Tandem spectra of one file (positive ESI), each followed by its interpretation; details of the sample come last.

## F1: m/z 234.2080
234.2082 100 precursor
216.0155 3
190.1801 7 C10H24NO2+ (C2H4O lost)
188.9437 3
186.1853 44 C11H24NO+ (CH4O2 lost)
185.8399 4
179.0340 2
173.0270 3
172.9944 4
146.0943 6
122.0792 5
118.0847 15
113.9043 9
88.0744 8
86.0586 4
74.0593 11 C3H8NO+
69.0329 3 C4H5O+
68.0518 10
58.0653 12 C3H8N+
57.0681 8
56.0484 2 C3H6N+
Which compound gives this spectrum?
Ion C12H28NO3+, likely [M+H]+ of C12H27NO3; structure open. This scan alone may not settle the call. Retention 624 s.

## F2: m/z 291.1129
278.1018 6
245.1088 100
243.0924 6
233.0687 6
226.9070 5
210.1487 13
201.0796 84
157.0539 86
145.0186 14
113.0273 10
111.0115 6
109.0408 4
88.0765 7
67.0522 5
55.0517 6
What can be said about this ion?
Ranked ion formulas (unconfirmed): C10H19N4O4S+ 0.46. Retention 629 s.

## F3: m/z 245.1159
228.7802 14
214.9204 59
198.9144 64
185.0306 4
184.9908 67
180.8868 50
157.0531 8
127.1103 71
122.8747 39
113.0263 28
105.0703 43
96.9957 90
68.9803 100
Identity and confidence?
Ion formula probably C10H22KO4+. Another ion of the same compound would help confirm this. Some main peaks are unassigned, so the spectrum may be mixed. Retention 631 s.

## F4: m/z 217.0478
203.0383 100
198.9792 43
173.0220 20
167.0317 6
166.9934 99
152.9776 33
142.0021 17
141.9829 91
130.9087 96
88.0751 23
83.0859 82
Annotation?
Unknown. Retention 631 s.

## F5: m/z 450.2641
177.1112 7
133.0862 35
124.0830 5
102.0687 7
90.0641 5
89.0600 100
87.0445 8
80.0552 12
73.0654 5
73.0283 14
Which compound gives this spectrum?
Unknown. Retention 647 s.

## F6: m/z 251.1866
215.9449 5
200.9696 11
200.9253 12
196.9154 8
145.9338 23
89.0605 100 C4H9O2+
87.0427 14
57.0688 5 C4H9+
55.0536 14 C4H7+
Which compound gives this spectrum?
Ion C12H27O5+, likely [M+H]+ of C12H26O5; structure open. Retention 659 s.

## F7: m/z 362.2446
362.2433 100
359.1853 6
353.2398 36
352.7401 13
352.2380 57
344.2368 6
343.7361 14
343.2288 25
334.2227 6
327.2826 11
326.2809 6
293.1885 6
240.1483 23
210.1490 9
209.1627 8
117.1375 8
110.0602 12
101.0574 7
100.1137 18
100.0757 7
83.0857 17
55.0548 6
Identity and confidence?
Unassigned. Retention 667 s.

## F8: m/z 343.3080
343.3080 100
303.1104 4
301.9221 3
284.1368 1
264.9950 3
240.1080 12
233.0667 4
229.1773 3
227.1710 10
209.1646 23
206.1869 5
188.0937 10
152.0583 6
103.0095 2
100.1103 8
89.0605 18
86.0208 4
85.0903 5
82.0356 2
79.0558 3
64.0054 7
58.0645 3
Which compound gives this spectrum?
Ion formula C18H39N4O2+; adduct and structure open. This scan alone may not settle the call. Retention 671 s.

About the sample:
Organism or sample type: Mus musculus
Mass spectrometer: 6545 Q-TOF LC/MS
Treatment: LPS, no vesicle treatment
Latitude and longitude as deposited: 40.00 N, 83.02 W
Extract: chloroform-methanol-water (1:3:1)
Material: bronchoalveolar lavage fluid
Health: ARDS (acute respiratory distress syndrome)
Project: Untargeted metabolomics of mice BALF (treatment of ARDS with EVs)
